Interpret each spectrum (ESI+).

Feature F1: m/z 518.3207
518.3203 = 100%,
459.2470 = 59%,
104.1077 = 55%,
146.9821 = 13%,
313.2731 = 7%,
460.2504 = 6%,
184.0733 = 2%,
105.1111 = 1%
Probably LPC 16:0, C24H50NO7P, as [M+Na]+. (p = 0.71).
Peaks: 518.3203 C24H50NNaO7P+ (precursor) | 459.2470 C21H41NaO7P+ loss of C3H9N | 313.2731 C19H37O3+ | 146.9821 C2H5NaO4P+ | 104.1077 C5H14NO+

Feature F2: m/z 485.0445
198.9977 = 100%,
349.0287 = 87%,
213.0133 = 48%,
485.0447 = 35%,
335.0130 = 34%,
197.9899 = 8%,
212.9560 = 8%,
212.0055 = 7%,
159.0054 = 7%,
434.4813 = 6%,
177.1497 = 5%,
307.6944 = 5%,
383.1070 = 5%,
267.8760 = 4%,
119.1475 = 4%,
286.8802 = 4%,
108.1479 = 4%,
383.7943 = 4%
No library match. Candidate ion formulas, none certain: C16H22ClN2O9S2+ (69% of fragment height).

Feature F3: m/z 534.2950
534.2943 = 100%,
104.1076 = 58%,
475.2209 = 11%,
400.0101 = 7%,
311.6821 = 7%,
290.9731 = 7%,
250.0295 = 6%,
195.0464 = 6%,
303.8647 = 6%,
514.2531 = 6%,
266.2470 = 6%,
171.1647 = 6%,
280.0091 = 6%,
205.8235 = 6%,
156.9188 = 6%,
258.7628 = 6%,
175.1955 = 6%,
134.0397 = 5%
A weak lead: LPC 16:0, C24H50NO7P, [M+K]+. (p = 0.52).
Peaks: 534.2943 C24H50KNO7P+ (precursor) | 475.2209 C21H41KO7P+ loss of C3H9N | 266.2470 C17H32NO+ | 104.1076 C5H14NO+

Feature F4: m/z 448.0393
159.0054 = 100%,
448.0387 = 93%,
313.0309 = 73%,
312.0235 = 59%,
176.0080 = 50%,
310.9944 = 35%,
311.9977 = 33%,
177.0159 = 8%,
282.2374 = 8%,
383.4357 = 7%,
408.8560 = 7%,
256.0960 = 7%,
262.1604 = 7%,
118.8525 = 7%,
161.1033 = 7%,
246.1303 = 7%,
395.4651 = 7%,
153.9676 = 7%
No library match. No confident formula.

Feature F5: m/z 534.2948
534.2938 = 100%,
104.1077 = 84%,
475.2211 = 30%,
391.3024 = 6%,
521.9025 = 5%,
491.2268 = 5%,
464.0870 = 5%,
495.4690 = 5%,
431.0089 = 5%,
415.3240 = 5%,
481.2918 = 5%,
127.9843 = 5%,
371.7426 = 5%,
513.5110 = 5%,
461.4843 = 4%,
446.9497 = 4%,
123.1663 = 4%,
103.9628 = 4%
A weak lead: LPC 16:0, C24H50NO7P, [M+K]+. (p = 0.67).
Peaks: 534.2938 C24H50KNO7P+ (precursor) | 475.2211 C21H41KO7P+ loss of C3H9N | 104.1077 C5H14NO+

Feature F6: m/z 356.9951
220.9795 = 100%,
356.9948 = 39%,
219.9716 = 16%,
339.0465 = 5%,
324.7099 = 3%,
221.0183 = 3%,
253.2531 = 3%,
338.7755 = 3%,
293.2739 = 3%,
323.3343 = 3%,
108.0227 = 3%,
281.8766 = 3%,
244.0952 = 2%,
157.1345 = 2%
Likely inorganic or metal-containing ion. (p = 0.80).

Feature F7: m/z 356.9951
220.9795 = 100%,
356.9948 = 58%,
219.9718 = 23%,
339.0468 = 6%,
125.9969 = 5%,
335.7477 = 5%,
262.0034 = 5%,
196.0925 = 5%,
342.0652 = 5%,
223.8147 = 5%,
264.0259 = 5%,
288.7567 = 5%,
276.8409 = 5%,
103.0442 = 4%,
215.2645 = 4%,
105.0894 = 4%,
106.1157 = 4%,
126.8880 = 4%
Likely inorganic or metal-containing ion. (p = 0.80).

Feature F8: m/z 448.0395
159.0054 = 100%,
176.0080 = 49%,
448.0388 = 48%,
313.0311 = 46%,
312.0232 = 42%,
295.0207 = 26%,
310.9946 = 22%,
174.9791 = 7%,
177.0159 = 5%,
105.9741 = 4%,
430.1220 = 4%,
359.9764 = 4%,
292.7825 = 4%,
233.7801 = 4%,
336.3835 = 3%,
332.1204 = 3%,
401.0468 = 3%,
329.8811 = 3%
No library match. No confident formula.

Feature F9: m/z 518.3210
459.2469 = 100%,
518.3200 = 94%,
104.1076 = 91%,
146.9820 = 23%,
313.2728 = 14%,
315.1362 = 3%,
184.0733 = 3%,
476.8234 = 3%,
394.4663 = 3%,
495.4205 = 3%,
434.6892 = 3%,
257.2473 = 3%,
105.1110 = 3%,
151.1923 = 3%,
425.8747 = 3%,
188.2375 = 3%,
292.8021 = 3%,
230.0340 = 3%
Probably LPC 16:0, C24H50NO7P, as [M+Na]+. (p = 0.70).
Peaks: 518.3200 C24H50NNaO7P+ (precursor) | 459.2469 C21H41NaO7P+ loss of C3H9N | 313.2728 C19H37O3+ | 146.9820 C2H5NaO4P+ | 104.1076 C5H14NO+

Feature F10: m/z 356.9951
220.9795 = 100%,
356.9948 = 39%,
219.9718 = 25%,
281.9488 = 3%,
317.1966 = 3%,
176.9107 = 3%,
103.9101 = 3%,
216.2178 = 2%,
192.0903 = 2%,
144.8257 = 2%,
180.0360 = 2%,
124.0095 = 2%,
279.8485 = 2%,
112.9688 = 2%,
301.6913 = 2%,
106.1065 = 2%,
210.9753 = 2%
Likely inorganic or metal-containing ion. (p = 0.65).

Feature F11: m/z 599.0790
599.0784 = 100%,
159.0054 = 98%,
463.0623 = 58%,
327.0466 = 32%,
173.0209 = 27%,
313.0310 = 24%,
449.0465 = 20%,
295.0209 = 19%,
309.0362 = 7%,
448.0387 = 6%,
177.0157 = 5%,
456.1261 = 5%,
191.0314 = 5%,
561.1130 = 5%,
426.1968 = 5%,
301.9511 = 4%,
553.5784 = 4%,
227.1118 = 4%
Ion formula probably C29H20NaO13+. (p = 0.55).
Peaks: 599.0784 C29H20NaO13+ (precursor) | 463.0623 C22H16NaO10+ | 327.0466 C15H12NaO7+ | 313.0310 C14H10NaO7+ | 309.0362 C15H10NaO6+ | 295.0209 C14H8NaO6+ | 191.0314 C8H8NaO4+ | 177.0157 C7H6NaO4+ | 173.0209 C8H6NaO3+ | 159.0054 C7H4NaO3+

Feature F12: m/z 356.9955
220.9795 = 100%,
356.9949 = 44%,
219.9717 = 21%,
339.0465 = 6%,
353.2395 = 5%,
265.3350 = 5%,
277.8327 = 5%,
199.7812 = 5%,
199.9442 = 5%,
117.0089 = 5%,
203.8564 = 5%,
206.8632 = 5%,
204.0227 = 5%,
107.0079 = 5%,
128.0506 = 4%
Likely inorganic or metal-containing ion. (p = 0.80).

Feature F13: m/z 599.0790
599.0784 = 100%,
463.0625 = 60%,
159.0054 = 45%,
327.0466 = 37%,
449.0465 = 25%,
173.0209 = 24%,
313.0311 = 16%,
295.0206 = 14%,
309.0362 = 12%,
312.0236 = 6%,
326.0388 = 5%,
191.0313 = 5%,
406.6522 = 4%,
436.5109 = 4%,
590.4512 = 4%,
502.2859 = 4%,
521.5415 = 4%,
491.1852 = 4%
Ion formula probably C29H20NaO13+. (p = 0.55).
Peaks: 599.0784 C29H20NaO13+ (precursor) | 463.0625 C22H16NaO10+ | 327.0466 C15H12NaO7+ | 313.0311 C14H10NaO7+ | 312.0236 C14H9NaO7+• | 309.0362 C15H10NaO6+ | 295.0206 C14H8NaO6+ | 191.0313 C8H8NaO4+ | 173.0209 C8H6NaO3+ | 159.0054 C7H4NaO3+

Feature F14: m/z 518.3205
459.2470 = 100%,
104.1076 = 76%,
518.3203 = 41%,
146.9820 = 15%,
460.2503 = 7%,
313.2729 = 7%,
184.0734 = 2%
Probably LPC 16:0, C24H50NO7P, as [M+Na]+. (p = 0.71).
Peaks: 518.3203 C24H50NNaO7P+ (precursor) | 459.2470 C21H41NaO7P+ loss of C3H9N | 313.2729 C19H37O3+ | 146.9820 C2H5NaO4P+ | 104.1076 C5H14NO+

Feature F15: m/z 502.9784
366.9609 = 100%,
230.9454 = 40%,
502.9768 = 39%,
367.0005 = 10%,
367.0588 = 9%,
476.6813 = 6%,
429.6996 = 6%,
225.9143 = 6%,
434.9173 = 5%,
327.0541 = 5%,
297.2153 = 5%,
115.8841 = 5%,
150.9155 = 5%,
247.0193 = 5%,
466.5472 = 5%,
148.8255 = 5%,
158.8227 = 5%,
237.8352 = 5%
Likely inorganic or metal-containing ion. (p = 0.65).

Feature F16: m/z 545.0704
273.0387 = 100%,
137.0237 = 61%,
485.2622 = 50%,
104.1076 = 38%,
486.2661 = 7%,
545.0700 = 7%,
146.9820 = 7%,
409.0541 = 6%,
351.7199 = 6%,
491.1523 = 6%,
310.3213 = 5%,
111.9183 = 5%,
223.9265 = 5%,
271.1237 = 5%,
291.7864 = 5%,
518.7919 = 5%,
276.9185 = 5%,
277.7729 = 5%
Ion formula probably C28H17O12+. (p = 0.65).
Peaks: 545.0700 C28H17O12+ (precursor) | 273.0387 C14H9O6+ | 137.0237 C7H5O3+

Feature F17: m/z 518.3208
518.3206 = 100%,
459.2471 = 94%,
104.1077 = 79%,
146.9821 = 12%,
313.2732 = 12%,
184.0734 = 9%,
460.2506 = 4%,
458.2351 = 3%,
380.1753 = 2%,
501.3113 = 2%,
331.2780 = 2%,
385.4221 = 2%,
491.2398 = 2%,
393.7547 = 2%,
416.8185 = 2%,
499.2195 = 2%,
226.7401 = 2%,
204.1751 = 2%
Probably LPC 16:0, C24H50NO7P, as [M+Na]+. (p = 0.70).
Peaks: 518.3206 C24H50NNaO7P+ (precursor) | 459.2471 C21H41NaO7P+ loss of C3H9N | 313.2732 C19H37O3+ | 146.9821 C2H5NaO4P+ | 104.1077 C5H14NO+

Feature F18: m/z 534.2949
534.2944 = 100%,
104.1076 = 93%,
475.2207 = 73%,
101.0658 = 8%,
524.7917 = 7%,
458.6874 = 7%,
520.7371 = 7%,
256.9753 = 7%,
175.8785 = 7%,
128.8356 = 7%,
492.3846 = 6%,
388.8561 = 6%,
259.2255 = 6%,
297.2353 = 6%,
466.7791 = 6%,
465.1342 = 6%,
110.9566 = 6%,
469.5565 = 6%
A weak lead: LPC 16:0, C24H50NO7P, [M+K]+. (p = 0.52).
Peaks: 534.2944 C24H50KNO7P+ (precursor) | 104.1076 C5H14NO+

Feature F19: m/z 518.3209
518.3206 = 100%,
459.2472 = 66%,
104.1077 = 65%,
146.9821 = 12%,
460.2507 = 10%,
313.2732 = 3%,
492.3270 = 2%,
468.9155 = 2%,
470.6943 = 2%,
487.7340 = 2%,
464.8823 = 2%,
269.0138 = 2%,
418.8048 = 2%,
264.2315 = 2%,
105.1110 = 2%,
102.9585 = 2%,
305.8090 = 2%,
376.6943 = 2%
Probably LPC 16:0, C24H50NO7P, as [M+Na]+. (p = 0.70).
Peaks: 518.3206 C24H50NNaO7P+ (precursor) | 459.2472 C21H41NaO7P+ loss of C3H9N | 313.2732 C19H37O3+ | 146.9821 C2H5NaO4P+ | 104.1077 C5H14NO+

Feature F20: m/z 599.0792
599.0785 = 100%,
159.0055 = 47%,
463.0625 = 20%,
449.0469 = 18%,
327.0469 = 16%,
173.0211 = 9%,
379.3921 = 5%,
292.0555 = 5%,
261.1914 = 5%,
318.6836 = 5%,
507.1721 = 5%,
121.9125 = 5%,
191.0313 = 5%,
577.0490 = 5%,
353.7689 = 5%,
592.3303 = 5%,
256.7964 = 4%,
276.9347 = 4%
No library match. Candidate ion formulas, none certain: C24H24O16P+ (49% of fragment height).

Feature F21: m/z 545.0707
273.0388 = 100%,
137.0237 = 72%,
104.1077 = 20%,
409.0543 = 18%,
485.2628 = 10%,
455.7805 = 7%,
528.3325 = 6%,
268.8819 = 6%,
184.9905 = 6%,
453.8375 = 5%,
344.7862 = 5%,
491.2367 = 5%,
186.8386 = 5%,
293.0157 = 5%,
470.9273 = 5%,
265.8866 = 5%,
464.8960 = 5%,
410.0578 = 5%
Ion formula probably C28H17O12+. (p = 0.87).
Peaks: 409.0543 C21H13O9+ | 273.0388 C14H9O6+ | 137.0237 C7H5O3+

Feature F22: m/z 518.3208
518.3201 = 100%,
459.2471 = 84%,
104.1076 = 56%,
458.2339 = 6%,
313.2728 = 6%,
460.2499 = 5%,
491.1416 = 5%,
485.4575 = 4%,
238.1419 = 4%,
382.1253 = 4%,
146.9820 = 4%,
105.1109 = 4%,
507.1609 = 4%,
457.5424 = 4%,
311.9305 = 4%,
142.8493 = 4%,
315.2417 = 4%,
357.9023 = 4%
Probably LPC 16:0, C24H50NO7P, as [M+Na]+. (p = 0.90).
Peaks: 518.3201 C24H50NNaO7P+ (precursor) | 459.2471 C21H41NaO7P+ loss of C3H9N | 313.2728 C19H37O3+ | 238.1419 C11H21NNaO3+ | 146.9820 C2H5NaO4P+ | 104.1076 C5H14NO+

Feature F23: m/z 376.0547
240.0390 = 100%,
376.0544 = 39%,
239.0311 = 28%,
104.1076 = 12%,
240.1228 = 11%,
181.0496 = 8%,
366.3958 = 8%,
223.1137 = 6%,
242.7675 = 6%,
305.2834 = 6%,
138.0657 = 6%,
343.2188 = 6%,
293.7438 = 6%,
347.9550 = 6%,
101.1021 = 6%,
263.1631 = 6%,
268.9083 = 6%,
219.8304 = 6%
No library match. Candidate ion formulas, none certain: C15H20BrFNO4+ (35% of fragment height). Assuming C15H20BrFNO4+: peaks explained: 240.1228 C12H18NO4+, 223.1137 C13H16FO2+, 181.0496 C9H9O4+.

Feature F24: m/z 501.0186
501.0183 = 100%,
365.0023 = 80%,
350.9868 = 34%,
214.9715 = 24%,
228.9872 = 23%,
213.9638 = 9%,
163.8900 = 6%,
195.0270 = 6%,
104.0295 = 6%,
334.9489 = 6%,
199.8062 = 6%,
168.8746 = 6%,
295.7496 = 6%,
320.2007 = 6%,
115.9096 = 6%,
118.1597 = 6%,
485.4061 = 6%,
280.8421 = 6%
Likely inorganic or metal-containing ion. (p = 0.65).

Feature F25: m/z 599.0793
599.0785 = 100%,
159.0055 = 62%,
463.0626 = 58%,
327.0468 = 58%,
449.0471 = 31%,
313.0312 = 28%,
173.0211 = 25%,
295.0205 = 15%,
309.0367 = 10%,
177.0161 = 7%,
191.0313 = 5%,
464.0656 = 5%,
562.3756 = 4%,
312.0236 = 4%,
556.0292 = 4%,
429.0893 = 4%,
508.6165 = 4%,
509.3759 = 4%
Ion formula probably C29H20NaO13+. (p = 0.55).
Peaks: 599.0785 C29H20NaO13+ (precursor) | 463.0626 C22H16NaO10+ | 449.0471 C21H14NaO10+ | 327.0468 C15H12NaO7+ | 313.0312 C14H10NaO7+ | 309.0367 C15H10NaO6+ | 295.0205 C14H8NaO6+ | 191.0313 C8H8NaO4+ | 177.0161 C7H6NaO4+ | 173.0211 C8H6NaO3+ | 159.0055 C7H4NaO3+

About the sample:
Source: Bathymodiolus puteoserpentis
Method: AP-MALDI imaging, DHB matrix, positive mode
Study: MetaboLights MTBLS805 - GNPS Spatial metabolomics of in situ, host-microbe interactions (On-tissue MALDI imaging MS/MS assay)
